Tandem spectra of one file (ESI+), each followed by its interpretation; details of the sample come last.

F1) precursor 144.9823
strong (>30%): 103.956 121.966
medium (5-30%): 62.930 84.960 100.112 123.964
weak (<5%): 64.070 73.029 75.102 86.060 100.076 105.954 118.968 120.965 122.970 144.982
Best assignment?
Likely inorganic or metal-containing ion. (p = 0.80). Elutes at 5.8 min.

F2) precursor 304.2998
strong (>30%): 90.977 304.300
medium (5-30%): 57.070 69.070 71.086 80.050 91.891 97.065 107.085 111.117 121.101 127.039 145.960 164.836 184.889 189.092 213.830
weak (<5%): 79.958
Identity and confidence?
Best ion formula, uncertain: C21H38N+. Elutes at 5.8 min.

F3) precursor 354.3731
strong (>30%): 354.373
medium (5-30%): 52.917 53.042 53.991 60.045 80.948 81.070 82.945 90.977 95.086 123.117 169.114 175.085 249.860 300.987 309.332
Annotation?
The ion is C23H48NO+. This scan alone may not settle the call. Elutes at 5.8 min.

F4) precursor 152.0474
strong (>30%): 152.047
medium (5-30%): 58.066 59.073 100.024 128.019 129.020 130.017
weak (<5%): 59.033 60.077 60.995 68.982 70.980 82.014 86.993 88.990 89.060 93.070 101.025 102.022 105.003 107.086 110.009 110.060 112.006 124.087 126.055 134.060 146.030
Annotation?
The ion is C6H11KNO+. This ion alone may not settle the call. Elutes at 5.9 min.

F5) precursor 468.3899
strong (>30%): 89.060 133.086 283.176 [C12H27O7+ (C12H27N lost)]
medium (5-30%): 71.086 [C5H11+] 74.903 90.063 91.892 151.855 159.991 175.915 177.113 197.131 212.058 267.817 365.128
What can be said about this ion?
C24H54NO7+; most likely C24H50O7 as [M+NH4]+. No structure assigned. Likely class: Organooxygen compounds. (p = 0.86). Elutes at 5.9 min.
Possible structures for C24H50O7 [M+NH4]+ (probability): Hexaethylene glycol monododecyl ether, CCCCCCCCCCCCOCCOCCOCCOCCOCCOCCO: 0.15; CCCCCCCCCCC(C)OCCOCCOCCOCCOCCOCCO (in silico): 0.05; CCCCCCCC(CCCC)OCCOCCOCCOCCOCCOCCO: 0.04; something else: 0.76

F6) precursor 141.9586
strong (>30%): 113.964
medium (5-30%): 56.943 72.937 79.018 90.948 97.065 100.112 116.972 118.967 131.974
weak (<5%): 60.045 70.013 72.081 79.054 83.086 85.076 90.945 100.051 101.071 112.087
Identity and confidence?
Likely inorganic or metal-containing ion. (p = 0.80). Elutes at 5.6 min.

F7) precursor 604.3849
strong (>30%): 87.044 [C4H7O2+] 177.128 [C12H17O+] 207.102 [C12H15O3+] 263.164 [C16H23O3+]
medium (5-30%): 121.065 [C8H9O+] 163.076 [C10H11O2+] 178.131 219.139 [C14H19O2+] 264.168
weak (<5%): 88.048 208.105 280.305
Annotation?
[M+NH4]+ of C34H50O8, probably Cc1cc(CCC(=O)OCCOCCOCCOC(=O)CCc2cc(C)c(O)c(C(C)(C)C)c2)cc(C(C)(C)C)c1O. (p = 0.85). Elutes at 5.6 min.
Possible structures for C34H50O8 [M+NH4]+ (probability): Cc1cc(CCC(=O)OCCOCCOCCOC(=O)CCc2cc(C)c(O)c(C(C)(C)C)c2)cc(C(C)(C)C)c1O: 0.85; something else: 0.15

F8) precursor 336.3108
strong (>30%): 89.060 151.097 [C6H15O4+ (C12H27N lost)]
medium (5-30%): 80.948 90.063 90.977 133.086 152.100
weak (<5%): 51.016 57.070 62.020 75.991 85.101 91.892 103.125 104.020 151.869
Which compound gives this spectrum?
Likely Triethylene Glycol Monododecyl Ether, CCCCCCCCCCCCOCCOCCOCCO or a close isomer (C18H38O4, [M+NH4]+). Likely class: Organooxygen compounds. (p = 0.78). Elutes at 5.8 min.
Possible structures for C18H38O4 [M+NH4]+ (probability): Triethylene Glycol Monododecyl Ether, CCCCCCCCCCCCOCCOCCOCCO: 0.78; 2-[2-(2-dodecan-2-yloxyethoxy)ethoxy]ethanol, CCCCCCCCCCC(C)OCCOCCOCCO: 0.05; 2-[2-(2-dodecan-3-yloxyethoxy)ethoxy]ethanol, CCCCCCCCCC(CC)OCCOCCOCCO: 0.04; something else: 0.13

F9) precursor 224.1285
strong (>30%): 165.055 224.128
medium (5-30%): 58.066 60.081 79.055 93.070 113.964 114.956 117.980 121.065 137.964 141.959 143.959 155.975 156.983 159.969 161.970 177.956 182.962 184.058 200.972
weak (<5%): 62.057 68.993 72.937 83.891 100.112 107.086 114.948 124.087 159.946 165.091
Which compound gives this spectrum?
The ion is C12H18NO3+. Elutes at 5.8 min.

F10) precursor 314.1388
strong (>30%): 268.097 [C16H14NO3+ (C2H6O lost)] 286.108 [C16H16NO4+ (C2H4 lost)]
medium (5-30%): 91.054 [C7H7+ benzyl/tropylium] 149.060 [C9H9O2+ (C9H11NO2 lost)] 153.089 269.100 287.111
weak (<5%): 91.891 95.049 149.023 [C8H5O3+ (C10H15NO lost)] 279.232
Best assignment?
[M+H]+ of C18H19NO4, probably Coumarin 314, CCOC(=O)c1cc2cc3c4c(c2oc1=O)CCCN4CCC3. (p = 0.87). Elutes at 5.6 min.
Possible structures for C18H19NO4 [M+H]+ (probability): Coumarin 314, CCOC(=O)c1cc2cc3c4c(c2oc1=O)CCCN4CCC3: 0.87; something else: 0.13

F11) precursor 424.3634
strong (>30%): 89.060 133.086 239.149 [C10H23O6+ (C12H27N lost)]
medium (5-30%): 57.070 [C4H9+] 71.086 [C5H11+] 85.101 [C6H13+] 90.977 151.096 [C6H15O4+] 177.112 220.935 240.152
weak (<5%): 78.956 80.948 82.945 90.063 101.032 106.956 134.089 159.185 195.123 250.002 280.148 280.163 288.922 405.687 407.146 408.339
What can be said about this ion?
Likely Laureth-5, CCCCCCCCCCCCOCCOCCOCCOCCOCCO or a close isomer (C22H46O6, [M+NH4]+). (p = 0.77). Elutes at 5.9 min.
Possible structures for C22H46O6 [M+NH4]+ (probability): Laureth-5, CCCCCCCCCCCCOCCOCCOCCOCCOCCO: 0.48; CCCCCCCCCCC(C)OCCOCCOCCOCCOCCO: 0.17; CCCCCCCCCC(CC)OCCOCCOCCOCCOCCO: 0.09; CCCCCCCC(CCCC)OCCOCCOCCOCCOCCO: 0.04; something else: 0.22

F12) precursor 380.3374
strong (>30%): 89.060 133.086 195.123 [C8H19O5+ (C12H27N lost)]
medium (5-30%): 57.070 [C4H9+] 71.086 [C5H11+] 85.101 [C6H13+] 90.063 129.048 145.043 155.143 [C10H19O+] 177.112 363.317
weak (<5%): 55.076 57.024 60.045 65.885 65.923 79.887 82.945 106.061 107.070 [C4H11O3+] 121.124 131.027 151.096 [C6H15O4+] 218.755 342.187
Identity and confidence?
Likely 3,6,9,12-Tetraoxatetracosan-1-ol, CCCCCCCCCCCCOCCOCCOCCOCCO or a close isomer (C20H42O5, [M+NH4]+). This scan alone may not settle the call. (p = 0.75). Elutes at 5.9 min.
Possible structures for C20H42O5 [M+NH4]+ (probability): 3,6,9,12-Tetraoxatetracosan-1-ol, CCCCCCCCCCCCOCCOCCOCCOCCO: 0.75; 2-[2-[2-[2-(5-methylundecoxy)ethoxy]ethoxy]ethoxy]ethanol, CCCCCCC(C)CCCCOCCOCCOCCOCCO: 0.04; something else: 0.21

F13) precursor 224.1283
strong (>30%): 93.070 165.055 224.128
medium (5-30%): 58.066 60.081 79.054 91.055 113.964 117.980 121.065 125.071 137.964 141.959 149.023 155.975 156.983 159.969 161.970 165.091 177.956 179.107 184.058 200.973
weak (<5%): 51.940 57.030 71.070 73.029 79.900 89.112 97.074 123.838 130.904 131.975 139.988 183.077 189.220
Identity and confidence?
The ion is C12H18NO3+. Elutes at 5.6 min.

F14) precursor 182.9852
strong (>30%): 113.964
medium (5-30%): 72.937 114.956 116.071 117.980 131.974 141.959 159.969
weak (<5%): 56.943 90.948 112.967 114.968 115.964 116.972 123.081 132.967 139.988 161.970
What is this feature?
Likely inorganic or metal-containing ion. (p = 0.80). Elutes at 5.7 min.

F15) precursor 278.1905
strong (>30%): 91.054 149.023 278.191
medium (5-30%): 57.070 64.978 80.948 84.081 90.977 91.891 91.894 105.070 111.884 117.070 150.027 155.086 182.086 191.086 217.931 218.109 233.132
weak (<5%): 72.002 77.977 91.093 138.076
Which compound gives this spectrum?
The ion is C20H24N+. Elutes at 5.9 min.

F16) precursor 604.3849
strong (>30%): 87.044 [C4H7O2+] 177.127 [C12H17O+] 207.102 [C12H15O3+] 263.164 [C16H23O3+]
medium (5-30%): 121.065 [C8H9O+] 163.075 [C10H11O2+] 178.131 208.105 219.138 [C14H19O2+] 264.168
Best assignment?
[M+NH4]+ of C34H50O8, probably Cc1cc(CCC(=O)OCCOCCOCCOC(=O)CCc2cc(C)c(O)c(C(C)(C)C)c2)cc(C(C)(C)C)c1O. (p = 0.85). Elutes at 5.9 min.
Possible structures for C34H50O8 [M+NH4]+ (probability): Cc1cc(CCC(=O)OCCOCCOCCOC(=O)CCc2cc(C)c(O)c(C(C)(C)C)c2)cc(C(C)(C)C)c1O: 0.85; something else: 0.15

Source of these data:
MS platform: Q Exactive
Method: pooled QC mix
Run type: pooled QC
